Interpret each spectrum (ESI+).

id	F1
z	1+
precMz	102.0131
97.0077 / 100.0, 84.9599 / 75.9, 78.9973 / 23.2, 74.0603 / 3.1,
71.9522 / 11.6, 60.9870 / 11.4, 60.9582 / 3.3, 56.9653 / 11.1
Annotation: Likely inorganic or metal-containing ion. RT 1.8 min.

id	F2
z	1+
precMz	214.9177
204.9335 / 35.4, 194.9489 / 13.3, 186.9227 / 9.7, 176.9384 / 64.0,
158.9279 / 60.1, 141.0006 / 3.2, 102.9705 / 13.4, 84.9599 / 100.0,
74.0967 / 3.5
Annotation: Likely inorganic or metal-containing ion. RT 1.8 min.

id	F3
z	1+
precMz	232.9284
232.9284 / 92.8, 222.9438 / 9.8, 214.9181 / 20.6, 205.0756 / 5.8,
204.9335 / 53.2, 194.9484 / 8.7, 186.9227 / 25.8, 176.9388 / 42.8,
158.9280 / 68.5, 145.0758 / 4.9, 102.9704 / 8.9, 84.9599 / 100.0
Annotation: Likely inorganic or metal-containing ion. RT 1.9 min.

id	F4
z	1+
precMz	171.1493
171.1495 / 100.0 <C9H19N2O+ (precursor)>, 148.9773 / 75.7, 148.0185 / 3.1, 130.9666 / 26.5,
125.9613 / 14.3, 115.8505 / 2.5, 107.9505 / 6.3, 89.9400 / 6.5,
89.0710 / 80.5 <C3H9N2O+ (loss of C6H10)>, 83.0857 / 12.4 <C6H11+ (loss of C3H8N2O)>, 72.0448 / 51.5 <C3H6NO+ (loss of C6H13N)>
Annotation: [M+H]+ of C9H18N2O; best candidate, uncertain: 3-Cyclohexyl-1,1-dimethylurea, CN(C)C(=O)NC1CCCCC1. RT 1.9 min.
Ranked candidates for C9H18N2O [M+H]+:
  3-Cyclohexyl-1,1-dimethylurea, CN(C)C(=O)NC1CCCCC1, p=60%
  other, p=40%

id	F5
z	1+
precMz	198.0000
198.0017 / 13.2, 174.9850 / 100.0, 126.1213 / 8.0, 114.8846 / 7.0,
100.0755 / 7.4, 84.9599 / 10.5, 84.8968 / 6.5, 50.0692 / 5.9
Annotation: Likely inorganic or metal-containing ion. RT 1.9 min.

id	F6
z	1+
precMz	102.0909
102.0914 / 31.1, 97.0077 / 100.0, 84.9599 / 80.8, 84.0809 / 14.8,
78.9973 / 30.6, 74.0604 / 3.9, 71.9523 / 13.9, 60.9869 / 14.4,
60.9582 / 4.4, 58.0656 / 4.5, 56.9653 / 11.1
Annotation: Ion formula C5H12NO+; adduct and structure open. Much of the strong signal is not assigned to this ion. RT 2.1 min.

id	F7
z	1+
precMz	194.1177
194.1177 / 100.0 <C11H16NO2+ (precursor)>, 136.0477 / 2.7, 135.0441 / 62.5 <C8H7O2+ (loss of C3H9N)>, 107.0489 / 3.4 <C7H7O+ (loss of C4H9NO)>,
58.0656 / 18.9 <C3H8N+>
Annotation: [M]+ of C11H16NO2; best candidate, uncertain: (4-carboxyphenyl)methyl-trimethylazanium, C[N+](C)(C)Cc1ccc(C(=O)O)cc1. RT 2.1 min.
Ranked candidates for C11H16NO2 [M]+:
  (4-carboxyphenyl)methyl-trimethylazanium, C[N+](C)(C)Cc1ccc(C(=O)O)cc1, p=58%
  (3-carboxyphenyl)methyl-trimethylazanium, C[N+](C)(C)Cc1cccc(C(=O)O)c1, p=6%
  other, p=36%

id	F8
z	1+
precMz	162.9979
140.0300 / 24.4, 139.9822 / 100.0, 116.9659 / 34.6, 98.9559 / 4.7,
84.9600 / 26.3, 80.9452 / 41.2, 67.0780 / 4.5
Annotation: Likely inorganic or metal-containing ion. RT 2.1 min.

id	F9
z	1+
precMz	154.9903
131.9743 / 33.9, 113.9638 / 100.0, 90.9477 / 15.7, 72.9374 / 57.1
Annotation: Likely inorganic or metal-containing ion. RT 2.1 min.

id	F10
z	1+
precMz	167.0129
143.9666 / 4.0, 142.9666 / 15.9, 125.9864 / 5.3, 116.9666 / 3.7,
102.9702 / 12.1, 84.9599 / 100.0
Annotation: Likely calcium adduct ion: CaC5H7N2O2+. RT 2.2 min.

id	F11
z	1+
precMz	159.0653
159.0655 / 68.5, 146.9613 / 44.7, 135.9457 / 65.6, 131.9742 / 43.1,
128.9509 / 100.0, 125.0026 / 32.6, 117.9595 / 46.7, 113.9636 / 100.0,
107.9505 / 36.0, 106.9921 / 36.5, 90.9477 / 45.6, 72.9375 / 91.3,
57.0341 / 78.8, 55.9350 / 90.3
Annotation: Ion formula probably C7H11O4+. This scan alone may not settle the call. Much of the strong signal is not assigned to this ion. RT 2.2 min.

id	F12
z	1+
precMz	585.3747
585.3737 / 7.1 <C30H53N2O9+ (precursor)>, 434.9102 / 3.7, 386.1372 / 4.3, 334.9755 / 3.5,
284.1854 / 4.2 <C15H26NO4+>, 281.9886 / 3.7, 278.7219 / 3.5, 202.1074 / 29.0 <C9H16NO4+>,
128.1070 / 6.0 <C7H14NO+>, 123.1167 / 17.9 <C9H15+>, 102.0914 / 100.0 <C5H12NO+>, 84.0809 / 7.3 <C5H10N+>
Annotation: Ion formula probably C30H53N2O9+. RT 2.3 min.
Ranked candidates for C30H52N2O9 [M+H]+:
  CC1(C)CC(OC(=O)CCC(=O)OC2CC(C)(C)N(CCOC(=O)CCC(=O)O)C(C)(C)C2)CC(C)(C)N1CCO (in silico), p=10%
  other, p=90%

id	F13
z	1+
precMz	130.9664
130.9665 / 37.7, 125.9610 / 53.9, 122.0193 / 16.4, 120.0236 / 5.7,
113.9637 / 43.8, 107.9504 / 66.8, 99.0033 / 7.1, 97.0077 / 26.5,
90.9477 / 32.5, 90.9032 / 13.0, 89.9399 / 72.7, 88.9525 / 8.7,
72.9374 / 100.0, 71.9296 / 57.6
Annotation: Likely iron adduct ion: FeC2H5NO2+. RT 2.3 min.

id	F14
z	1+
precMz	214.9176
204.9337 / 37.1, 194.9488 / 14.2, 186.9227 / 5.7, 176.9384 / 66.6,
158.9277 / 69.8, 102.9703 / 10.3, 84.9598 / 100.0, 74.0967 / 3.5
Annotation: Likely inorganic or metal-containing ion. RT 2.3 min.

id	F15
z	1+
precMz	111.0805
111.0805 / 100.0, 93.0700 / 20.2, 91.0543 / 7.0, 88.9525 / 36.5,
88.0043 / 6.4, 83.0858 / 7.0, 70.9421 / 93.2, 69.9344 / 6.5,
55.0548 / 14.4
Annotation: Ion formula probably C7H11O+. RT 2.4 min.

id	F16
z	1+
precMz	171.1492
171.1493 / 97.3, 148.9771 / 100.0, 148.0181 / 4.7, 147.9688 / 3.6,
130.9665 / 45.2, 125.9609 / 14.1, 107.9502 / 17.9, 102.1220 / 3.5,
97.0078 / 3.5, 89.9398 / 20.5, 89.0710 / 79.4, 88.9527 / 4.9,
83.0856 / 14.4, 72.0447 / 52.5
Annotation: Ion formula probably C9H19N2O+. RT 2.4 min.

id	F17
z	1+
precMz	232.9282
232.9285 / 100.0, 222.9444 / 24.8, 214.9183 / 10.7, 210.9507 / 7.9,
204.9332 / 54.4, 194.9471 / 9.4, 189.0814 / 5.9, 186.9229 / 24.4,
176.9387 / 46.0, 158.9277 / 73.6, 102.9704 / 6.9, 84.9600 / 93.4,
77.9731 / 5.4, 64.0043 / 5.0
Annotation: Likely inorganic or metal-containing ion. RT 2.4 min.

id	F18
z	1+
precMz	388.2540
371.2271 / 13.1 <C16H35O9+ (loss of NH3)>, 268.9251 / 3.0, 177.1124 / 14.3 <C8H17O4+ (piece *CCOCCOCCOCCO)>, 157.8087 / 3.1,
133.0860 / 50.7 <C6H13O3+ (piece *CCOCCOCCO)>, 89.0597 / 100.0 <C4H9O2+ (piece *CCOCCO)>
Annotation: Likely Octaethylene glycol, OCCOCCOCCOCCOCCOCCOCCOCCO (C16H34O9, [M+NH4]+). Likely class: Organooxygen compounds. RT 2.4 min.
Ranked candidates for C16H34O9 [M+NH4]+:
  Octaethylene glycol, OCCOCCOCCOCCOCCOCCOCCOCCO, p=90%
  other, p=10%

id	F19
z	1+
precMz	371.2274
276.0713 / 3.3, 265.7935 / 3.3, 177.1122 / 14.6 <C8H17O4+>, 133.0859 / 37.0 <C6H13O3+>,
105.9349 / 3.4, 89.0597 / 100.0 <C4H9O2+>, 50.0142 / 3.1
Annotation: [M+H]+ of C16H34O9; best candidate, uncertain: Octaethylene glycol, OCCOCCOCCOCCOCCOCCOCCOCCO. Likely class: Organooxygen compounds. RT 2.4 min.
Ranked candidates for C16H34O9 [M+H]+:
  Octaethylene glycol, OCCOCCOCCOCCOCCOCCOCCOCCO, p=53%
  other, p=47%

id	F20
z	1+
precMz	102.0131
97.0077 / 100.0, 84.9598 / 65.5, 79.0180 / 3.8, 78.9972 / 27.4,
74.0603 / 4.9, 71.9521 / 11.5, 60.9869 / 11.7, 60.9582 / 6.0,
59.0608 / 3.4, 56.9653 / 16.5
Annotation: Likely inorganic or metal-containing ion. RT 2.6 min.

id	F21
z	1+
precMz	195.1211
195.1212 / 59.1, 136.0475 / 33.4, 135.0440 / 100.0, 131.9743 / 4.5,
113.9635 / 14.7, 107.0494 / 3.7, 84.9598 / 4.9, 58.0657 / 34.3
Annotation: [M]+ of C11H16NO2; best candidate, uncertain: (4-carboxyphenyl)methyl-trimethylazanium, C[N+](C)(C)Cc1ccc(C(=O)O)cc1. The selected precursor is its M+1 isotope peak. RT 2.6 min.

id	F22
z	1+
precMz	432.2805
415.2533 / 9.9 <C18H39O10+ (loss of NH3)>, 177.1118 / 14.0 <C8H17O4+ (piece *CCOCCOCCOCCO)>, 133.0860 / 54.2 <C6H13O3+ (piece *CCOCCOCCO)>, 89.0598 / 100.0 <C4H9O2+ (piece *CCOCCO)>
Annotation: Likely Nonaethylene glycol, OCCOCCOCCOCCOCCOCCOCCOCCOCCO (C18H38O10, [M+NH4]+). Likely class: Organooxygen compounds. RT 2.6 min.
Ranked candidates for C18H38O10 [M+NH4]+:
  Nonaethylene glycol, OCCOCCOCCOCCOCCOCCOCCOCCOCCO, p=88%
  other, p=12%

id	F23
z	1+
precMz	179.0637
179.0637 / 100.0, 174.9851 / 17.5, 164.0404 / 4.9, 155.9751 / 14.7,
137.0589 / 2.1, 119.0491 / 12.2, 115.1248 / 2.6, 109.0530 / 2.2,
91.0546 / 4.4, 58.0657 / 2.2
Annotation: No confident formula. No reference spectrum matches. RT 2.6 min.

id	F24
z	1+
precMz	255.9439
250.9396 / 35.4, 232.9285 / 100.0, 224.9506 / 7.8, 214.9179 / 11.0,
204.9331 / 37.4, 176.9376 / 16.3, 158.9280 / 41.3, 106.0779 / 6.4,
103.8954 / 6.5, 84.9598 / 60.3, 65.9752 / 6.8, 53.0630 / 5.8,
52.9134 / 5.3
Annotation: Likely inorganic or metal-containing ion. RT 2.6 min.

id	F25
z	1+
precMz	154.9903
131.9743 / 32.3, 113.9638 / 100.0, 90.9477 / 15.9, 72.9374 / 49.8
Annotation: Likely inorganic or metal-containing ion. RT 2.7 min.

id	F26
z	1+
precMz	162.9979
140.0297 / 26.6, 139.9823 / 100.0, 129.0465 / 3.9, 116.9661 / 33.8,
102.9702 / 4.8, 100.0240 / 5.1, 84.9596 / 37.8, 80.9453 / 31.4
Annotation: Likely inorganic or metal-containing ion. RT 2.7 min.

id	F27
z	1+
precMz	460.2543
460.2538 / 8.0 <C22H38NO9+ (precursor)>, 216.1230 / 100.0 <C10H18NO4+>, 159.0656 / 31.3 <C7H11O4+>, 159.0535 / 5.7,
127.1600 / 5.3, 123.1170 / 24.3 <C9H15+>, 99.0438 / 5.4 <C5H7O2+>, 89.0596 / 7.9 <C4H9O2+>,
84.0455 / 5.2
Annotation: Ion formula probably C22H38NO9+. RT 2.7 min.

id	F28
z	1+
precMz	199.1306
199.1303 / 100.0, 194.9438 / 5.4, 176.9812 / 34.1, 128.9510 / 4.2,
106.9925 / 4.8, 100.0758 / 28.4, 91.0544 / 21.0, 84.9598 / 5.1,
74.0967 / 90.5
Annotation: Ion formula probably C14H16N+. The selected precursor is its M+1 isotope peak. RT 2.7 min.

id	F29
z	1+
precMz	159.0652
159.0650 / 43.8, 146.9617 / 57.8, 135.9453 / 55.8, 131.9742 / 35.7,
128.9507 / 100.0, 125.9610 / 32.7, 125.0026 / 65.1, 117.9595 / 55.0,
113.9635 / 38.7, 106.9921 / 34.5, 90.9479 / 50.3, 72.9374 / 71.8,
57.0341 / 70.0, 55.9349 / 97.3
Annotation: Ion formula probably C7H11O4+. This scan alone may not settle the call. Much of the strong signal is not assigned to this ion. RT 2.7 min.

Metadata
Instrument: Q Exactive
Run type: blank
Data set: ABX 3D Mouse Plates 22-28
